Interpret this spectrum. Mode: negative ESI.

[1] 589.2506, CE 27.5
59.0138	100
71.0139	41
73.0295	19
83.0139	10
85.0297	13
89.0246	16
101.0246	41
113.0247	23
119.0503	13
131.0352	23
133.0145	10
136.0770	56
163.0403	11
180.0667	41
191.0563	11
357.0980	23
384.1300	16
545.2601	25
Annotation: Best ion formula, uncertain: C27H41O14-. (p = 0.78).
Possible structures for C26H40O12 [M+HCOO]- (probability): Cinncassiol A 19-glucoside, CC1=C(C(C)COC2OC(CO)C(O)C(O)C2O)CC2(O)C3(C)CC(=O)OC4(C(O)C(C)CCC34O)C12O, p=7% | CC1=C(C(C)COC2OC(CO)C(O)C(O)C2O)CC2(O)C3(C)CC(=O)OC4C(C)CCC3(O)C4(O)C12O, p=4% | CC1=CCCC(COC2OC(COC3OCC(O)(CO)C3O)C(O)C(O)C2O)=CC2OC(=O)C(C)C2CC1, p=3% | other, p=86%
Peaks: 59.0138 C2H3O2- | 71.0139 C3H3O2- | 73.0295 C3H5O2- | 83.0139 C4H3O2- | 85.0297 C4H5O2- | 89.0246 C3H5O3- | 101.0246 C4H5O3- | 113.0247 C5H5O3- | 119.0503 C8H7O- | 131.0352 C5H7O4- | 133.0145 C4H5O5- | 163.0403 C9H7O3- | 191.0563 C7H11O6- | 545.2601 C26H41O12-

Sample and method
Study organism: Carica papaya
Instrument: Q Exactive
Title: Reference metabolome of Carica papaya, several tissues, redundant spectra removed
